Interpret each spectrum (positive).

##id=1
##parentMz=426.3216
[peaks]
102.0548 (18.6) "C4H8NO2+"
111.0811 (2.1)
112.0399 (2.6)
114.0893 (2.4)
120.0626 (2.6)
128.0330 (4.0)
130.0488 (18.9)
146.0460 (3.3)
148.0605 (100.0) "C5H10NO4+"
149.0639 (10.9)
150.0665 (2.7)
173.1279 (4.8)
175.0715 (4.4)
298.1434 (2.6)
303.2691 (4.3) "C21H35O+"
380.3139 (1.9)
424.3047 (3.1)
426.3216 (43.8) "C24H44NO5+ precursor"
$$$$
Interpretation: A weak lead: FA 19:1 amide of glutamic acid, C24H43NO5, [M+H]+. (p = 0.51). It comes off at 399 s.

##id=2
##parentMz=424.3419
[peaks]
100.0741 (6.5)
114.0913 (6.3) "C6H12NO+"
128.0720 (11.8)
128.1077 (8.3) "C7H14NO+"
146.0814 (100.0) "C6H12NO3+"
147.0827 (12.6)
148.0584 (4.4)
165.0865 (4.4)
173.1273 (8.9)
174.0750 (4.7) "C7H12NO4+"
174.1136 (17.2)
175.1118 (3.6)
192.0320 (6.0)
218.0477 (4.5)
303.2656 (3.8)
406.3397 (5.4)
422.2959 (10.6)
424.3413 (95.8) "C25H46NO4+ precursor"
$$$$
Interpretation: Tentative composition C25H46NO4+. This scan alone may not settle the call. (p = 0.76). It comes off at 421 s.

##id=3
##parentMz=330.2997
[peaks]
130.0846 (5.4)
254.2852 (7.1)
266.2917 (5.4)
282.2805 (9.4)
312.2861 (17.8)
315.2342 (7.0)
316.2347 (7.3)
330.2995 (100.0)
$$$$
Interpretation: Tentative composition C19H40NO3+. It comes off at 386 s.

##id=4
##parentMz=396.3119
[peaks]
116.0696 (1.2)
118.0501 (100.0) "C4H8NO3+"
119.0524 (5.0)
149.1328 (1.2)
159.1158 (1.1)
303.2681 (6.3) "C21H35O+ (loss of C2H7NO3)"
304.2683 (1.0)
350.3039 (1.6)
376.3175 (2.1)
377.3223 (1.0)
378.3030 (1.6)
394.3320 (1.4)
396.3109 (53.2) "C23H42NO4+ precursor"
$$$$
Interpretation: Tentative composition C23H42NO4+. This scan alone may not settle the call. (p = 0.72). It comes off at 404 s.

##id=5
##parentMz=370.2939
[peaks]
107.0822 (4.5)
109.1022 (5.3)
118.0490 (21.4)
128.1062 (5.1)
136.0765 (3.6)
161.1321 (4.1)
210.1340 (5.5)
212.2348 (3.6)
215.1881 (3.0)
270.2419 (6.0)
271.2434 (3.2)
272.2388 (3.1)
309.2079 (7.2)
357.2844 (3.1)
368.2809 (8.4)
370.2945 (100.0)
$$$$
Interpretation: Ion formula C21H40NO4+; adduct and structure open. This scan alone may not settle the call. It comes off at 355 s.

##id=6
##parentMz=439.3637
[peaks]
98.0612 (1.9)
101.0606 (3.0) "C5H9O2+"
112.0867 (3.4) "C5H10N3+"
114.0942 (2.7)
116.0707 (6.5) "C5H10NO2+"
124.0728 (2.2)
142.0870 (31.0) "C7H12NO2+"
143.0895 (2.6)
158.0928 (10.0) "C6H12N3O2+"
160.0973 (64.9) "C7H14NO3+"
161.0996 (5.9)
162.0762 (4.3)
175.1219 (5.4) "C11H15N2+"
303.2687 (2.5)
380.3171 (3.8) "C23H42NO3+ (loss of CH5N3)"
420.3499 (4.3)
422.3343 (1.9)
439.3641 (100.0) "C24H47N4O3+ precursor"
$$$$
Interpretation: A weak lead: FA 18:1 amide of arginine, C24H46N4O3, [M+H]+. This scan alone may not settle the call. (p = 0.53). It comes off at 412 s.

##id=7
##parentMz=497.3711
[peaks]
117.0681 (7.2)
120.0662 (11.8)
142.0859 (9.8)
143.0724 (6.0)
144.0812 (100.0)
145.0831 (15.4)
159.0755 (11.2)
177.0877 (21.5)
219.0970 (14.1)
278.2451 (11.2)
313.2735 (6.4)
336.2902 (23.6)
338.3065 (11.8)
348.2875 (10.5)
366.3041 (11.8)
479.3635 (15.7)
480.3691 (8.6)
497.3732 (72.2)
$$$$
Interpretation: Small ions: 144.0812 C10H10N+, 120.0662 C4H10NO3+. No formula scored well. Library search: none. It comes off at 383 s.

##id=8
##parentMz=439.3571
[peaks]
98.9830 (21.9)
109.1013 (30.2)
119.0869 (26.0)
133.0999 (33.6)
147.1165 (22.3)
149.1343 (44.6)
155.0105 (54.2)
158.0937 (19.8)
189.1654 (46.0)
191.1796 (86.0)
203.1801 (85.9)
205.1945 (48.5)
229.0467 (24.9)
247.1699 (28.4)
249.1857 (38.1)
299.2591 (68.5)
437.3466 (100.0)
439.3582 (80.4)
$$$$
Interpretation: Ion formula C30H47O2+; adduct and structure open. It comes off at 371 s.

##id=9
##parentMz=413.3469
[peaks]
112.0888 (7.7)
116.0715 (12.0)
130.0938 (7.2)
132.1036 (8.6)
142.0850 (8.0)
158.0918 (9.9) "C6H12N3O2+"
160.0951 (15.0)
175.1192 (16.8) "C6H15N4O2+"
300.2255 (5.6)
354.3030 (6.8)
396.3236 (5.5) "C22H42N3O3+ (loss of NH3)"
413.3499 (100.0) "C22H45N4O3+ precursor"
$$$$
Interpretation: Tentative composition C22H45N4O3+. This scan alone may not settle the call. (p = 0.85). It comes off at 389 s.
Structure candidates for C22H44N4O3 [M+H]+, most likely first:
C16:0 N-Acyl Arginine, CCCCCCCCCCCCCCCC(=O)NC(CCCN=C(N)N)C(=O)O (0.15)
other (0.85)

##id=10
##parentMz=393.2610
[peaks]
109.0995 (9.9)
121.1009 (13.6) "C9H13+"
128.1055 (5.4)
133.0994 (5.3)
135.1147 (9.1)
149.1319 (11.7) "C11H17+"
167.0300 (5.5)
169.0249 (7.8)
205.1987 (6.9)
217.1946 (10.9) "C16H25+"
273.2563 (6.6)
303.2738 (6.6)
391.2833 (13.2)
391.3333 (5.5)
393.2604 (100.0) "C21H38NaO5+ precursor"
$$$$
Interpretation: Tentative composition C21H38NaO5+. This scan alone may not settle the call. (p = 0.72). It comes off at 425 s.

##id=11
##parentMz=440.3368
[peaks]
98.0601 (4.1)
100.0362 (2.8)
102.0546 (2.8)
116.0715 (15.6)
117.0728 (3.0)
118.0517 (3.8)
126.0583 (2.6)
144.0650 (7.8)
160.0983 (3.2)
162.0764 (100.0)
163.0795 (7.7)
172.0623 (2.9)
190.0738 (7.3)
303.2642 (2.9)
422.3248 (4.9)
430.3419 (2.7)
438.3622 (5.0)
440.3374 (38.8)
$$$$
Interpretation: Ranked ion formulas (unconfirmed): C25H46NO5+, score 0.91. Top candidate: [M+H]+ of C25H45NO5. If C25H46NO5+: assigned ions: 422.3248 C25H44NO4+, 162.0764 C6H12NO4+, 144.0650 C6H10NO3+, 116.0715 C5H10NO2+, 98.0601 C5H8NO+. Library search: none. It comes off at 406 s.

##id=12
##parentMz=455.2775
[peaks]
98.9835 (16.6) "H4O4P+"
111.1173 (6.9) "C8H15+"
118.0850 (6.5)
137.0459 (7.1)
140.0697 (7.2)
155.0101 (100.0) "C3H8O5P+"
160.0977 (6.7)
173.0219 (32.0)
173.1272 (6.9)
176.0594 (5.8)
176.0922 (7.5)
207.2118 (9.7)
229.0479 (47.1) "C6H14O7P+"
230.0491 (11.7)
381.2424 (9.6)
453.3306 (5.2)
453.4014 (12.8)
455.2826 (12.4)
$$$$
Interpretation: [M+H]+ of C21H43O8P; a weak lead is CCCCCCCCCCCCCC(=O)OCC(O)COP(=O)(O)OCC(O)CC or something close to it. Likely class: Glycerophospholipids. This scan alone may not settle the call. (p = 0.51). It comes off at 399 s.

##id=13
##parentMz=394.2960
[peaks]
107.0854 (2.6) "C8H11+"
109.1044 (1.2)
114.0511 (1.1)
118.0504 (14.6) "C4H8NO3+"
118.0857 (2.0) "C5H12NO2+"
119.0495 (1.4) "C8H7O+"
135.1177 (1.2) "C10H15+"
142.0873 (1.0)
147.1095 (1.1)
166.1225 (1.4) "C10H16NO+"
236.2350 (2.9)
249.0818 (1.1)
294.2412 (2.7) "C18H32NO2+"
295.2404 (1.8) "C22H31+ (loss of CH9NO4)"
348.2912 (1.6) "C22H38NO2+ (loss of CH2O2)"
376.2760 (0.9)
392.2833 (1.3)
394.2954 (100.0) "C23H40NO4+ precursor"
$$$$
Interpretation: Tentative composition C23H40NO4+. (p = 0.80). It comes off at 347 s.

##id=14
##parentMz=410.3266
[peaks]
114.0536 (2.8)
114.0905 (7.0) "C6H12NO+"
131.9627 (2.6)
132.0653 (100.0) "C5H10NO3+"
133.0697 (5.8)
160.0959 (3.6)
272.1932 (2.5)
317.2480 (2.3)
364.3147 (2.3)
392.3127 (6.8)
410.3255 (98.6) "C24H44NO4+ precursor"
$$$$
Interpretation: Tentative composition C24H44NO4+. Likely class: Carboxylic acids and derivatives. (p = 0.67). It comes off at 404 s.

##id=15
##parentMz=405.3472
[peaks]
107.0843 (6.4)
122.0580 (4.7)
124.0710 (3.7)
132.0655 (10.1)
132.0936 (5.9)
147.1163 (4.6) "C11H15+"
150.0901 (6.0)
162.0906 (3.5)
180.1349 (3.5)
217.1432 (3.4)
218.1551 (3.6)
328.2648 (5.9) "C22H34NO+ (loss of C3H11NO)"
370.3104 (49.6) "C25H40NO+ (loss of H2O + NH3)"
371.3120 (13.0)
372.3218 (6.5)
387.3381 (100.0) "C25H43N2O+ (loss of H2O)"
388.3392 (38.1)
389.3481 (5.2)
$$$$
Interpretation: Tentative composition C25H45N2O2+. Another ion of the same compound would help confirm this. (p = 0.59). It comes off at 391 s.

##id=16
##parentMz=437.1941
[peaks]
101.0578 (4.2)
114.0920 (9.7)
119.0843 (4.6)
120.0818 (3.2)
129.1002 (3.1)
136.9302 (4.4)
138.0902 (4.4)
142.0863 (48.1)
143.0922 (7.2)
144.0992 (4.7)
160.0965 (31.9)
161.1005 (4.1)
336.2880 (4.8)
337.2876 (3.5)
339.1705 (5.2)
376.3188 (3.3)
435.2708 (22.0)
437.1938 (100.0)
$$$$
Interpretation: Tentative composition C24H30NaO6+. This scan alone may not settle the call. It comes off at 345 s.

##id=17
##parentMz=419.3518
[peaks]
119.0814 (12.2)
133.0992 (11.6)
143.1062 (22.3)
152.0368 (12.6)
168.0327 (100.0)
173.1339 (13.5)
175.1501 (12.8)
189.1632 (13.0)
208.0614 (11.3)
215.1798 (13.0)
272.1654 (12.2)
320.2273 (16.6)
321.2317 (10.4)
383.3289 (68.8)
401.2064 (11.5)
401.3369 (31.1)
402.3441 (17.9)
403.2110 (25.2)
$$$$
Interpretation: Ion formula C27H47O3+; adduct and structure open. Some main peaks are unassigned, so the spectrum may be mixed. It comes off at 350 s.

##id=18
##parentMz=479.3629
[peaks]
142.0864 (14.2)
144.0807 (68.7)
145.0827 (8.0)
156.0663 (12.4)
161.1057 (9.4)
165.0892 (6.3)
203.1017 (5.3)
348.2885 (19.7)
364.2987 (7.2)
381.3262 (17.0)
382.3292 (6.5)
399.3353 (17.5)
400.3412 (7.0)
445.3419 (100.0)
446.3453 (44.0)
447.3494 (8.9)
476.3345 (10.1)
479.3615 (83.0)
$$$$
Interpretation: Small ions: 144.0807 C10H10N+, 142.0864 C7H12NO2+. No formula scored well. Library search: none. It comes off at 428 s.

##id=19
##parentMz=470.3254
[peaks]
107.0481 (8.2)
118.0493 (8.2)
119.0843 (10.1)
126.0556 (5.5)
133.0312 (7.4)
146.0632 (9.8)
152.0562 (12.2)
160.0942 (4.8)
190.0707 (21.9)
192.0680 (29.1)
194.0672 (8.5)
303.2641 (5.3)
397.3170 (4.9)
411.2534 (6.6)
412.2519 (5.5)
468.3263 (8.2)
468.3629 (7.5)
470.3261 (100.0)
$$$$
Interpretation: Tentative composition C29H44NO4+. This scan alone may not settle the call. It comes off at 427 s.

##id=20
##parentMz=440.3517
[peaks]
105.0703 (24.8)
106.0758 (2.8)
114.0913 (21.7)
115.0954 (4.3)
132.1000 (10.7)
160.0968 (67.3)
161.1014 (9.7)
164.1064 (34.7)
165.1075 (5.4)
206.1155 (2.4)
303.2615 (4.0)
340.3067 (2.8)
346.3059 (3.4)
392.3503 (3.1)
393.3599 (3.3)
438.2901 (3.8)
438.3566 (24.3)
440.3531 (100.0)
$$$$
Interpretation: Small ions: 160.0968 C7H14NO3+, 114.0913 C6H12NO+, 105.0703 C8H9+. No formula scored well. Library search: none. It comes off at 432 s.

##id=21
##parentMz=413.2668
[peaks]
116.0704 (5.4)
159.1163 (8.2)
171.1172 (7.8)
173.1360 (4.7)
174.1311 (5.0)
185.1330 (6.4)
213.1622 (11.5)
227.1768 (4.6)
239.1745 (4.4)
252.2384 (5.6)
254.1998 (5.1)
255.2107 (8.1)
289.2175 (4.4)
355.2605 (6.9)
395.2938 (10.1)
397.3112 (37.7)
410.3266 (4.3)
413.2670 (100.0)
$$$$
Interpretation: Ion C24H38NaO4+, likely [M+Na]+ of C24H38O4; structure open. It comes off at 368 s.

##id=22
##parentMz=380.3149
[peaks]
95.0849 (9.6) "C7H11+"
119.0861 (8.8) "C9H11+"
123.1184 (16.8)
131.0843 (8.2)
135.1160 (9.9) "C10H15+"
137.1346 (10.8)
145.1010 (11.4) "C11H13+"
159.1155 (9.4)
171.1161 (10.6) "C13H15+"
189.1638 (8.2) "C14H21+"
215.1761 (8.1)
245.2256 (11.2) "C18H29+"
283.2411 (26.5) "C21H31+ (loss of C2H11NO3)"
284.2418 (9.6)
301.2516 (100.0) "C21H33O+ (loss of C2H9NO2)"
302.2570 (28.4)
319.2617 (20.1) "C21H35O2+ (loss of C2H7NO)"
380.3130 (10.4) "C23H42NO3+ precursor"
$$$$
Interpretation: Tentative composition C23H42NO3+. (p = 0.72). It comes off at 434 s.

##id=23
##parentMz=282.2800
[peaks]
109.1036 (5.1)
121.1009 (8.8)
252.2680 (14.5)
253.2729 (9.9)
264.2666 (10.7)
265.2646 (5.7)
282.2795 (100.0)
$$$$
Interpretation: Ion formula C18H36NO+; adduct and structure open. This scan alone may not settle the call. It comes off at 368 s.

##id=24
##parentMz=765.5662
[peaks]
149.1322 (4.5) "C11H17+"
161.1328 (4.6) "C12H17+"
195.1376 (5.2) "C12H19O2+"
201.1622 (4.2)
247.1697 (8.1) "C16H23O2+"
275.2015 (4.0) "C18H27O2+"
337.2521 (16.6) "C24H33O+"
338.2550 (5.1)
339.2646 (5.1)
355.2633 (42.8) "C24H35O2+"
356.2676 (11.4)
357.2791 (100.0) "C24H37O2+"
358.2820 (25.5)
373.2728 (37.4) "C24H37O3+"
374.2762 (7.4)
375.2895 (6.4) "C24H39O3+"
391.2853 (62.3) "C24H39O4+"
392.2895 (16.0)
$$$$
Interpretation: Tentative composition C48H77O7+. (p = 0.76). It comes off at 333 s.

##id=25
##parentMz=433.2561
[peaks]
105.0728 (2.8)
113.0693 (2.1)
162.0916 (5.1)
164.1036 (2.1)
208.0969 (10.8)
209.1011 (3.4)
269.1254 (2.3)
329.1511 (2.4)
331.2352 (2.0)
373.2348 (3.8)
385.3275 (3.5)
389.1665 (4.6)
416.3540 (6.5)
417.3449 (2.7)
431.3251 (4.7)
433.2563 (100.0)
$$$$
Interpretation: Tentative composition C23H38NaO6+. This scan alone may not settle the call. It comes off at 407 s.

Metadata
Organism: Homo sapiens
MS platform: maXis
Study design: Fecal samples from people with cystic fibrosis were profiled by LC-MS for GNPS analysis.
Material: feces
Clinical group: cystic fibrosis
Title: CF Fecal study
MassIVE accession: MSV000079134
